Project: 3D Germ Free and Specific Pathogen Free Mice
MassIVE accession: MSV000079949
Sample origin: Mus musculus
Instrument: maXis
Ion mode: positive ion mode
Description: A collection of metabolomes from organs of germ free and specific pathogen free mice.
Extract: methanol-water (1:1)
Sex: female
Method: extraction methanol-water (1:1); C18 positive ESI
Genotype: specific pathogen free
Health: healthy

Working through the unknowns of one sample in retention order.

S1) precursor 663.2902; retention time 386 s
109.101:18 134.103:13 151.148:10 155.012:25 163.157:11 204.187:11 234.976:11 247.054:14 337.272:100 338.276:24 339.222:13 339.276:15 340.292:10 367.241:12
Fragments with one fitting formula: 151.148 C11H19+, 109.101 C8H13+. Formula: undetermined. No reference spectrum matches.

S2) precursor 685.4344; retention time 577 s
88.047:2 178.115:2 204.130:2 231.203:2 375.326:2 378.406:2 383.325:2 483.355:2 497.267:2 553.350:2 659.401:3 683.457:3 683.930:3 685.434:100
Composition C42H63NaO4P+; not identified further. Another ion of the same compound would help confirm this.

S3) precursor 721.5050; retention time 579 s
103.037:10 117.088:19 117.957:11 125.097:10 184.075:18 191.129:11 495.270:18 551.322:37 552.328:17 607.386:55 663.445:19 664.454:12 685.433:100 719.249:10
Tentative composition C44H70N2O4P+. Another ion of the same compound would help confirm this.

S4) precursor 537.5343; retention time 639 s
107.049:9[C7H7O+] 118.863:12 133.110:11 199.066:11 202.033:11 218.092:9 267.851:9 281.294:29[C18H37N2+] 282.279:100[C18H36NO+] 282.979:11 283.280:29 299.305:35[C18H39N2O+] 381.797:14 535.429:10
Tentative composition C34H69N2O2+. Estimated probability 0.82.
Chance of each structure for C34H68N2O2 [M+H]+: N-[2-(hexadecanoylamino)ethyl]hexadecanamide, CCCCCCCCCCCCCCCC(=O)NCCNC(=O)CCCCCCCCCCCCCCC (29%); 2-hexyl-N-[2-(2-hexyldecanoylamino)ethyl]decanamide, CCCCCCCCC(CCCCCC)C(=O)NCCNC(=O)C(CCCCCC)CCCCCCCC (6%); other (65%)

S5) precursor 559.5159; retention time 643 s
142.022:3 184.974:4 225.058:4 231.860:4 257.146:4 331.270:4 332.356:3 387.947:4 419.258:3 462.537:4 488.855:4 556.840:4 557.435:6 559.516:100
Tentative composition C34H68N2NaO2+. Another ion of the same compound would help confirm this.

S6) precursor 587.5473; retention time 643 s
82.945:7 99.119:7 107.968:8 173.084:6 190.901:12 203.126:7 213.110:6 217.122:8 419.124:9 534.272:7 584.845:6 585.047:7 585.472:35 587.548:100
Tentative composition C36H72N2NaO2+. Another ion of the same compound would help confirm this.

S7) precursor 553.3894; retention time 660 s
263.198:7[C15H28NaO2+] 264.197:4 282.228:3 312.174:3 313.180:100[C15H30NaO3S+] 314.185:20 315.174:3 550.423:2 550.628:9 551.331:2 551.366:4 551.428:3 551.628:5 553.391:23[C30H58NaO5S+ precursor]
Tentative composition C30H58NaO5S+. Estimated probability 0.59.
Chance of each structure for C30H58O5S [M+Na]+: Didodecyl 3,3'-sulphinylbispropionate, CCCCCCCCCCCCOC(=O)CC[S+]([O-])CCC(=O)OCCCCCCCCCCCC (48%); other (52%)

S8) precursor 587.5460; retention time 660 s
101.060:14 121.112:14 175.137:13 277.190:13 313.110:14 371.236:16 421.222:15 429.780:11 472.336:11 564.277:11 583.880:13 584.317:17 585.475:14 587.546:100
Tentative composition C36H72N2NaO2+. Another ion of the same compound would help confirm this.

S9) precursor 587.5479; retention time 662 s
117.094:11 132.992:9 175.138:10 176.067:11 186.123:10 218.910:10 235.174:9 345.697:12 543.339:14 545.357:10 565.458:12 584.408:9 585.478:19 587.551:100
Tentative composition C36H72N2NaO2+. Another ion of the same compound would help confirm this.

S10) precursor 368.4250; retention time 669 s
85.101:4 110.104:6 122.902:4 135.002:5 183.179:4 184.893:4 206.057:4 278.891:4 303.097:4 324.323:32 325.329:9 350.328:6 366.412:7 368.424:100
Tentative composition C25H54N+.

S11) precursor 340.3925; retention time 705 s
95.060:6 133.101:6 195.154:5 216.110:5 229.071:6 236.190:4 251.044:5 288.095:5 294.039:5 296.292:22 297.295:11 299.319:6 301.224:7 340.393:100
Fragments with one fitting formula: 133.101 C10H13+, 95.060 C5H7N2+. Formula: undetermined. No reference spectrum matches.
